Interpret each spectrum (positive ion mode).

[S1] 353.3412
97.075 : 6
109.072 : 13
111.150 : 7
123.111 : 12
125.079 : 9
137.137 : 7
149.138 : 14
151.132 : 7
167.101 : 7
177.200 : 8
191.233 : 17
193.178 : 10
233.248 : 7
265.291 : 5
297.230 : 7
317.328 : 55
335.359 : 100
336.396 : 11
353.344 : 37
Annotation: Composition C23H45O2+; not identified further. A better scan would help confirm this. Some main peaks are unassigned, so the spectrum may be mixed. It comes off at 2118 s.

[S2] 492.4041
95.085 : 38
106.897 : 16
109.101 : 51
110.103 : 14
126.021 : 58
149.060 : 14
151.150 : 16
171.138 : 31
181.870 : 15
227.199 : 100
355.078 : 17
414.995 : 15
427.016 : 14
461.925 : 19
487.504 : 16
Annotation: Best ion formula, uncertain: C30H54NO4+. A better scan would help confirm this. It comes off at 2106 s.
Peak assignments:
  m/z 95.085 C7H11+
  m/z 109.101 C8H13+
  m/z 149.060 C9H9O2+
  m/z 171.138 C10H19O2+
  m/z 227.199 C14H27O2+

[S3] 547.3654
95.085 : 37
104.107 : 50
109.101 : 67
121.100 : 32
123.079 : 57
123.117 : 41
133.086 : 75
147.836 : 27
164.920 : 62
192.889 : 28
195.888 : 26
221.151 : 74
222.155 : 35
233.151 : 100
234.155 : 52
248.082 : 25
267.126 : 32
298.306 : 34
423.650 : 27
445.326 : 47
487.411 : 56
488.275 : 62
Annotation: Low-mass fragments fit 123.117 C9H15+, 109.101 C8H13+, 104.107 C5H14NO+, 95.085 C7H11+. No confident formula. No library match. It comes off at 2034 s.

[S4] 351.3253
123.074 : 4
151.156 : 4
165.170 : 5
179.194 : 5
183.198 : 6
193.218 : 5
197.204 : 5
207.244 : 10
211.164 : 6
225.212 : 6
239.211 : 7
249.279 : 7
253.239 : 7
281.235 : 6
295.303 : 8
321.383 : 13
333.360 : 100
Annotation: Composition C23H43O2+; not identified further. A better scan would help confirm this. Some main peaks are unassigned, so the spectrum may be mixed. It comes off at 2139 s.

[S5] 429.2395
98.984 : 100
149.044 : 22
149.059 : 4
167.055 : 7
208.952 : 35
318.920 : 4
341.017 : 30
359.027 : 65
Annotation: Likely siloxane background ion. It comes off at 2102 s.

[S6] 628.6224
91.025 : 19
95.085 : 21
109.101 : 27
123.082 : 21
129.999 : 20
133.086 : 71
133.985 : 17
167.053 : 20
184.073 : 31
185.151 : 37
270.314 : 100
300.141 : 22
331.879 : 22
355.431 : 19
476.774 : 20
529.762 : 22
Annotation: Low-mass fragments fit 109.101 C8H13+, 95.085 C7H11+. No confident formula. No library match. It comes off at 2014 s.

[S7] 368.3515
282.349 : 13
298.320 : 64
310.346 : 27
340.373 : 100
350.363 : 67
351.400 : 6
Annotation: Composition C23H46NO2+; not identified further. A better scan would help confirm this. Some main peaks are unassigned, so the spectrum may be mixed. It comes off at 2171 s.

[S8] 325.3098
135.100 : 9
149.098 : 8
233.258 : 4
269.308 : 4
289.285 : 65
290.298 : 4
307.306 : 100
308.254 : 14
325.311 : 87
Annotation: Composition C21H41O2+; not identified further. A better scan would help confirm this. It comes off at 2172 s.

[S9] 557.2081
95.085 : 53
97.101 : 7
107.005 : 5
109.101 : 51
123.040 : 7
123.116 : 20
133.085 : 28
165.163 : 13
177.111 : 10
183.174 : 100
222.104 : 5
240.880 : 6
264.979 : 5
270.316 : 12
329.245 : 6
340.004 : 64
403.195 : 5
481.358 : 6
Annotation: Low-mass fragments fit 165.163 C12H21+, 123.116 C9H15+, 109.101 C8H13+, 97.101 C7H13+, 95.085 C7H11+. No confident formula. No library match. It comes off at 2043 s.

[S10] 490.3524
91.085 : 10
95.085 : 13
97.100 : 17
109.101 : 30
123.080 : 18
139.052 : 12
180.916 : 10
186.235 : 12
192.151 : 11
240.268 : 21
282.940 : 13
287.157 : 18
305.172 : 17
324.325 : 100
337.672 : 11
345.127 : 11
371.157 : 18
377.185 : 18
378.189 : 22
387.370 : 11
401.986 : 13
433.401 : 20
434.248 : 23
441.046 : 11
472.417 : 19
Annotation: Best ion formula, uncertain: C29H48NO5+. It comes off at 2142 s.

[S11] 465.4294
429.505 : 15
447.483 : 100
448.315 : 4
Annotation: Composition C30H57O3+; not identified further. A better scan would help confirm this. Some main peaks are unassigned, so the spectrum may be mixed. It comes off at 2024 s.

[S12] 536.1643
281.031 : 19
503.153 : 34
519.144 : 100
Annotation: Likely siloxane background ion. A better scan would help confirm this. It comes off at 2004 s.

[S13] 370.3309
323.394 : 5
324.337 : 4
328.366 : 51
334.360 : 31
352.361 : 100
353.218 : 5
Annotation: Composition C22H44NO3+; not identified further. A better scan would help confirm this. Some main peaks are unassigned, so the spectrum may be mixed. It comes off at 2161 s.

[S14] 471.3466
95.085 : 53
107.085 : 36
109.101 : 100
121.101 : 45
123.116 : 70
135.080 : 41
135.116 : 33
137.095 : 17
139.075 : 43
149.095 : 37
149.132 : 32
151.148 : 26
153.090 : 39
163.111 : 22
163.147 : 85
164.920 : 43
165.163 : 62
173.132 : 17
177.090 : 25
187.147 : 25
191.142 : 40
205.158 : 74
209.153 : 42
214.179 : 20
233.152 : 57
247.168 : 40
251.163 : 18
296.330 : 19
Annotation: Ion C30H47O4+, likely [M+H]+ of C30H46O4; structure open. It comes off at 2038 s.
Peak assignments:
  m/z 95.085 C7H11+
  m/z 107.085 C8H11+
  m/z 109.101 C8H13+
  m/z 121.101 C9H13+
  m/z 123.116 C9H15+
  m/z 135.080 C9H11O+
  m/z 135.116 C10H15+
  m/z 137.095 C9H13O+
  m/z 139.075 C8H11O2+
  m/z 149.095 C10H13O+
  m/z 149.132 C11H17+
  m/z 151.148 C11H19+
  m/z 153.090 C9H13O2+
  m/z 163.111 C11H15O+
  m/z 163.147 C12H19+
  m/z 165.163 C12H21+
  m/z 173.132 C13H17+
  m/z 177.090 C11H13O2+
  m/z 187.147 C14H19+
  m/z 191.142 C13H19O+
  m/z 205.158 C14H21O+
  m/z 209.153 C13H21O2+
  m/z 233.152 C15H21O2+
  m/z 247.168 C16H23O2+
  m/z 251.163 C15H23O3+

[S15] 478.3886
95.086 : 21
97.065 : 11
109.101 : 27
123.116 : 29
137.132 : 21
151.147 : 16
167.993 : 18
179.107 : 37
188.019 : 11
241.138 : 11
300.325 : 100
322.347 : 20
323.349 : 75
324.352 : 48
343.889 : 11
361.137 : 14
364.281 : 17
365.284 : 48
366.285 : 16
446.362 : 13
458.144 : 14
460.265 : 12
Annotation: Best ion formula, uncertain: C29H52NO4+. It comes off at 2147 s.
Peak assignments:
  m/z 95.086 C7H11+
  m/z 97.065 C6H9O+
  m/z 109.101 C8H13+
  m/z 123.116 C9H15+
  m/z 137.132 C10H17+
  m/z 151.147 C11H19+
  m/z 179.107 C11H15O2+
  m/z 300.325 C19H42NO+
  m/z 322.347 C22H44N+
  m/z 365.284 C26H37O+
  m/z 446.362 C28H48NO3+

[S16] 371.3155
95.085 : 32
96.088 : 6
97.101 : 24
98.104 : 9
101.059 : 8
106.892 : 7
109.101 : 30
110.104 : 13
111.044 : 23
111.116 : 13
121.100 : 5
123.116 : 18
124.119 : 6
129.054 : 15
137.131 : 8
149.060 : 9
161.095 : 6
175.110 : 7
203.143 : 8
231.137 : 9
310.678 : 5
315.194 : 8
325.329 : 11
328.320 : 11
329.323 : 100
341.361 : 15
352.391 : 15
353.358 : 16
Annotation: Best ion formula, uncertain: C22H43O4+. A better scan would help confirm this. It comes off at 2150 s.

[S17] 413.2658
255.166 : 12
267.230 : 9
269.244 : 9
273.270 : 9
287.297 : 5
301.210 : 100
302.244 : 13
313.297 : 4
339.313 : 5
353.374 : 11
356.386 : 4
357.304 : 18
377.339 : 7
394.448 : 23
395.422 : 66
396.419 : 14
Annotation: Best ion formula, uncertain: C24H38NaO4+. It comes off at 2147 s.

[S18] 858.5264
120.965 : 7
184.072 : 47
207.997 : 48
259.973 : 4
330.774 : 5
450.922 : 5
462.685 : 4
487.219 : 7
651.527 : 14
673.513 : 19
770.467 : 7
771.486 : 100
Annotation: Best ion formula, uncertain: C46H78NNaO10P+. It comes off at 2182 s.

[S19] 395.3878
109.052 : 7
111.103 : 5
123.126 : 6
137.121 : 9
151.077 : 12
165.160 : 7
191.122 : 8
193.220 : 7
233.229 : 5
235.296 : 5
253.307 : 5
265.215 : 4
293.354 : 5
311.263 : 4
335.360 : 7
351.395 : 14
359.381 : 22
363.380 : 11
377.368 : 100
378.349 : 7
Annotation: Composition C26H51O2+; not identified further. A better scan would help confirm this. Some main peaks are unassigned, so the spectrum may be mixed. It comes off at 2177 s.

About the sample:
Source: Homo sapiens
Instrument: LTQ Orbitrap Velos
Sample metadata: material: primary lung fibroblasts; treatment: mock infection (control); method: lipidomics LC-MS/MS, HSST3 column, positive mode; time: 12 h
Data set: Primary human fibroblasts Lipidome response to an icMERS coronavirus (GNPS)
